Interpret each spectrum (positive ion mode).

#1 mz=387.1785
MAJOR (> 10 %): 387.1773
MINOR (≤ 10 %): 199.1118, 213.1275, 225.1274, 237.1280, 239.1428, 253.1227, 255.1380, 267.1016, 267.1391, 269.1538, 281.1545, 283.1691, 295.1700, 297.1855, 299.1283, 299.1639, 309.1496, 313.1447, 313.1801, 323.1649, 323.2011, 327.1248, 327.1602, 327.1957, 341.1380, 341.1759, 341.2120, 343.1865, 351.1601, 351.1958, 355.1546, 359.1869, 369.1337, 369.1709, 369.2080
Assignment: Best ion formula, uncertain: C22H27O6+. May be an in-source fragment. tR 427 s.

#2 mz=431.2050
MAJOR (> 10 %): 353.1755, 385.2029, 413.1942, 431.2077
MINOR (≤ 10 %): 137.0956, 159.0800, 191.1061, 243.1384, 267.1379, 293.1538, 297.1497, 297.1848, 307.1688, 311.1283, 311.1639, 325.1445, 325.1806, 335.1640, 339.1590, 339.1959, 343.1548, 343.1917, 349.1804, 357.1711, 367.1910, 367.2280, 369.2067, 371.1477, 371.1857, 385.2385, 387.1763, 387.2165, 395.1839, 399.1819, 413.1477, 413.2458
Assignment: Mass differences fit H2O to 413.1942, 2 H2O to 395.1839. Best ion formula, uncertain: C24H31O7+. A better scan would help confirm this. tR 428 s.

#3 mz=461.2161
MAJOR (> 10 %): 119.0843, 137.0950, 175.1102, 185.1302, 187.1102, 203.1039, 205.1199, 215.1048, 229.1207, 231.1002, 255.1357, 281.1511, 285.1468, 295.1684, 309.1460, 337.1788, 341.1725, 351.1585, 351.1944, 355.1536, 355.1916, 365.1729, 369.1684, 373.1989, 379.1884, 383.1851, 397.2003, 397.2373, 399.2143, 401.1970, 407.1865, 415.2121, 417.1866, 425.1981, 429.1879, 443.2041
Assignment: Mass differences fit H2O to 443.2041, CH4O to 429.1879, CH2O2 + H2O to 397.2003. No formula scored well. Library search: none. tR 431 s.

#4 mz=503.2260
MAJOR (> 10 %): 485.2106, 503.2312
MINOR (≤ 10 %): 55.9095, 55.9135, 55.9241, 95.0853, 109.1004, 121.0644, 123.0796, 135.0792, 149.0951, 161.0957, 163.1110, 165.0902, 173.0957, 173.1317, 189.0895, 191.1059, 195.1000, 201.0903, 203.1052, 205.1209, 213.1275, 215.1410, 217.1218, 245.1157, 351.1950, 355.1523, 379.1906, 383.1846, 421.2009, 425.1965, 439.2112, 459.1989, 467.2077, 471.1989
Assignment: Mass differences fit CH4O to 471.1989. By mass alone: 173.1317 C13H17+, 163.1110 C11H15O+, 149.0951 C10H13O+, 123.0796 C8H11O+, 121.0644 C8H9O+, 109.1004 C8H13+, 95.0853 C7H11+. No formula scored well. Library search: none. tR 432 s.

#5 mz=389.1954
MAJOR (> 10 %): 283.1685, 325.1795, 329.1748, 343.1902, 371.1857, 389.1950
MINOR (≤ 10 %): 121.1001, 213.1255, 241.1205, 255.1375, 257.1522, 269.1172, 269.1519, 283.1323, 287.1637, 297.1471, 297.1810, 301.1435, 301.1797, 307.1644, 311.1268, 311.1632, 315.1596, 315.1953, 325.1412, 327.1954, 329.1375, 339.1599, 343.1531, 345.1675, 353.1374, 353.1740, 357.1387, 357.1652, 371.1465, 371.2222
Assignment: Mass differences fit 2 H2O to 353.1740, CH2O2 to 343.1902, C2H6O to 343.1531, CH2O2 + H2O to 325.1795. Assigned ions: 353.1740 C22H25O4+, 283.1685 C19H23O2+. C22H29O6+; most likely C22H28O6 as [M+H]+. No structure assigned. tR 434 s.

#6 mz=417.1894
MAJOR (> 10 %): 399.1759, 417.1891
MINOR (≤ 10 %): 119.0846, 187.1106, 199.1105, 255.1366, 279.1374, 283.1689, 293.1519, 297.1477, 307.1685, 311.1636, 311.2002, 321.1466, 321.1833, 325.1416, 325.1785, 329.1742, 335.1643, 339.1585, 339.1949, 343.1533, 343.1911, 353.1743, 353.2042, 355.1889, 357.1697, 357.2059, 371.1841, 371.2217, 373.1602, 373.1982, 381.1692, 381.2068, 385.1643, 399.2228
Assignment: Mass differences fit CO2 to 373.1982, CH2O2 to 371.1841, C6H10O5 to 255.1366. Fragments: 371.1841 C22H27O5+, 353.1743 C22H25O4+, 339.1585 C21H23O4+, 325.1785 C21H25O3+, 311.1636 C20H23O3+, 297.1477 C19H21O3+. Best ion formula, uncertain: C23H29O7+. Confidence 0.65. tR 435 s.

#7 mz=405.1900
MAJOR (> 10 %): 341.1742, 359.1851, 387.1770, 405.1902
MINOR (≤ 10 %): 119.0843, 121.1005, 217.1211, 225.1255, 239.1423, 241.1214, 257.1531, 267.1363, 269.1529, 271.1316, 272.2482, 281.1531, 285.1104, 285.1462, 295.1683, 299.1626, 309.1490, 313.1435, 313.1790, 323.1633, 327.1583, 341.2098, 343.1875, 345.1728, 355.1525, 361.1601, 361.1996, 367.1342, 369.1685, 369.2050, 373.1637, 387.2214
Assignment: Mass differences fit CH4O to 373.1637, 2 H2O to 369.1685, CO2 to 361.1996, CH2O2 + H2O to 341.1742. Peaks explained: 373.1637 C21H25O6+, 369.1685 C22H25O5+, 341.1742 C21H25O4+, 327.1583 C20H23O4+. C22H29O7+; most likely C22H28O7 as [M+H]+. No structure assigned. Class: Prenol lipids. Confidence 0.90. tR 435 s.

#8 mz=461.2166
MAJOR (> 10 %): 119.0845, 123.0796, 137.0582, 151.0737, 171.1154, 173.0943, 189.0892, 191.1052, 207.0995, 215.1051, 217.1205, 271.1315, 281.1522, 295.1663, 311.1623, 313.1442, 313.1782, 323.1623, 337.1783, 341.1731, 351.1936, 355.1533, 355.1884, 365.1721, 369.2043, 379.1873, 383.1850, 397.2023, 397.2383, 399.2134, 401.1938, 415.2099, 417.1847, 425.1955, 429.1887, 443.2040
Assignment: Mass differences fit H2O to 443.2040, CH4O to 429.1887, CH2O2 to 415.2099, C2H4O2 to 401.1938. By mass alone: 123.0796 C8H11O+. No formula scored well. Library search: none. tR 437 s.

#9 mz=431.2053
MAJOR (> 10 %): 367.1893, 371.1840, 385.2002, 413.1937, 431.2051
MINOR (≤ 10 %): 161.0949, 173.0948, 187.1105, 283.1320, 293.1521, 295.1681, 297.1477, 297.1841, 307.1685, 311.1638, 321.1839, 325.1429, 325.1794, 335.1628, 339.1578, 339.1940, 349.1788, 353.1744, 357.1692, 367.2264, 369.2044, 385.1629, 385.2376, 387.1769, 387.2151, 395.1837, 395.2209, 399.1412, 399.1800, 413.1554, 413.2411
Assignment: Mass differences fit H2O to 413.1937, 2 H2O to 395.1837, C2H4O2 to 371.1840, CH2O2 + H2O to 367.1893. Fragment formulas: 413.1937 C24H29O6+, 385.2002 C23H29O5+, 371.1840 C22H27O5+. Best ion formula, uncertain: C24H31O7+. Confidence 0.61. tR 438 s.

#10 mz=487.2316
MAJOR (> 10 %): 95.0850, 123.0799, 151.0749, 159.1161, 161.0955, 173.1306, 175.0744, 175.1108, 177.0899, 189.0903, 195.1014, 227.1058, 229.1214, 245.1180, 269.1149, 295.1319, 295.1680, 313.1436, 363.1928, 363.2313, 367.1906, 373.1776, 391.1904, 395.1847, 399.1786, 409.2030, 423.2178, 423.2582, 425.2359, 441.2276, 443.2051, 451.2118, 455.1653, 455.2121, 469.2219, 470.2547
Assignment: Fragment formulas: 443.2051 C25H31O7+, 175.1108 C12H15O+. Composition C27H35O8+; not identified further. Confidence 0.94. tR 438 s.
Ranked candidates for C27H34O8 [M+H]+: Xyloccensin K, COC(=O)CC1C(C)(C)C2OC34CC2C(=O)C1(C)C3CCC1(C)C(c2ccoc2)OC(=O)CC14O: 15%; 6-hydroxyangolensic acid methyl ester, C=C1C2CCC3(C)C(c4ccoc4)OC(=O)CC13OC1CC(=O)C(C)(C)C(C(O)C(=O)OC)C12C: 14%; COC(=O)CC1C(C)(C)C(=O)C=C2OC3C(C21C)C(C)(O)C12OC1CC(c1ccoc1)C2(C)C3O: 5%; none of these: 66%

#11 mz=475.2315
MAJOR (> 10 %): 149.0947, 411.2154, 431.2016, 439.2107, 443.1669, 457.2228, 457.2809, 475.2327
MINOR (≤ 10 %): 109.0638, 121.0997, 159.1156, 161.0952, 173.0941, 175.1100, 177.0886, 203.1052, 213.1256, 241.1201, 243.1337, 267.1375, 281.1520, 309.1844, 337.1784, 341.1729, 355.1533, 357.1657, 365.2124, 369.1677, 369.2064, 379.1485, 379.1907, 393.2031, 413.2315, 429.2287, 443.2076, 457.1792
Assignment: Mass differences fit CH2O2 + H2O to 411.2154. Best ion formula, uncertain: C26H35O8+. Confidence 0.87. tR 442 s.
Ranked candidates for C26H34O8 [M+H]+: Terretonin D, C=C1CC2C3(C)CCC(=O)C(C)(C)C3C(=O)C(O)C2(C)C2C(=O)OC(C)(C(=O)OC)C(=O)C12C: 15%; none of these: 85%

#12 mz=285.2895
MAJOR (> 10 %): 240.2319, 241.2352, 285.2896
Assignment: Mass differences fit C2H7N to 240.2319. [M+H]+ of C17H36N2O; a weak lead is N-[3-(Dimethylamino)propyl]dodecanamide, CCCCCCCCCCCC(=O)NCCCN(C)C or something close to it. Confidence 0.56. tR 443 s.
Ranked candidates for C17H36N2O [M+H]+: N-[3-(Dimethylamino)propyl]dodecanamide, CCCCCCCCCCCC(=O)NCCCN(C)C: 46%; N-[2-(dimethylamino)ethyl]tridecanamide, CCCCCCCCCCCCC(=O)NCCN(C)C: 9%; N-[3-(ethylamino)propyl]dodecanamide, CCCCCCCCCCCC(=O)NCCCNCC: 4%; none of these: 41%

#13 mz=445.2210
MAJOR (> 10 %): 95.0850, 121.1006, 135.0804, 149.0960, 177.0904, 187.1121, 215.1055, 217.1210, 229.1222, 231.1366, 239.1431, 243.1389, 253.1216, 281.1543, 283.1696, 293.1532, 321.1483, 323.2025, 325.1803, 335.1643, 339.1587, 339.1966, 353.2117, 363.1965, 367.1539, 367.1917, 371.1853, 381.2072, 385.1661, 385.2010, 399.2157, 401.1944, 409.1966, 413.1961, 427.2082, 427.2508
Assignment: Mass differences fit H2O to 427.2082, CH2O2 to 399.2157. By mass alone: 121.1006 C9H13+, 95.0850 C7H11+. No formula scored well. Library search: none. tR 469 s.

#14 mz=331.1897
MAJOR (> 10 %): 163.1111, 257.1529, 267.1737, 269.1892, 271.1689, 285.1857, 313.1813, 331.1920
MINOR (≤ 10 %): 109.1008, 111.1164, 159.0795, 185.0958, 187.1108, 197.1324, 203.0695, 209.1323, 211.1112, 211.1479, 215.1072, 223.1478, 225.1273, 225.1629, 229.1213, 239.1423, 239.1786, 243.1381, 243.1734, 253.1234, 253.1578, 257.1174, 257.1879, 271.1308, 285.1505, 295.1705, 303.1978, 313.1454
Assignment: Mass differences fit C2H4O2 to 271.1689, CH2O2 + H2O to 267.1737. By mass alone: 163.1111 C11H15O+, 111.1164 C8H15+, 109.1008 C8H13+. No formula scored well. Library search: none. tR 471 s.

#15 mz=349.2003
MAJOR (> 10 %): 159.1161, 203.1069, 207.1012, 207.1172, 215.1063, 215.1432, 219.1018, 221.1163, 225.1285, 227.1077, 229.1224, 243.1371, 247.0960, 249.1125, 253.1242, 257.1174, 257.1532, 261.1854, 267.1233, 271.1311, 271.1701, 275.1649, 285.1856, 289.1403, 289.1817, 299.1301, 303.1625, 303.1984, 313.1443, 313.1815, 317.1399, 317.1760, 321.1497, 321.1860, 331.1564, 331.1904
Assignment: By mass alone: 159.1161 C12H15+. No formula scored well. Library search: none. tR 472 s.

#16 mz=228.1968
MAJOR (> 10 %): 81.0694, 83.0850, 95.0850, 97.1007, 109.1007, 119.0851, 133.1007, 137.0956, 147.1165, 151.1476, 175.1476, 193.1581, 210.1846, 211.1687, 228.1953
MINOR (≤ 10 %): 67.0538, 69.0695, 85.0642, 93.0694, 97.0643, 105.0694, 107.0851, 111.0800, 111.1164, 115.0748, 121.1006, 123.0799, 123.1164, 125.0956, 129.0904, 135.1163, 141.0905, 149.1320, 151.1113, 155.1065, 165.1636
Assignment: Mass differences fit NH3 to 211.1687, H2O to 210.1846, H2O + NH3 to 193.1581. By mass alone: 151.1476 C11H19+, 123.1164 C9H15+, 111.0800 C7H11O+, 109.1007 C8H13+, 97.1007 C7H13+, 95.0850 C7H11+, 83.0850 C6H11+, 81.0694 C6H9+. No formula scored well. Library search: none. tR 500 s.

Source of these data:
Source given for the study: environmental samples
Mass spectrometer: Q Exactive
Material: deep seawater dissolved organic matter
Setting: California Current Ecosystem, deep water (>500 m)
Dataset: Refractory Dissolved Organic Matter Project - Lab
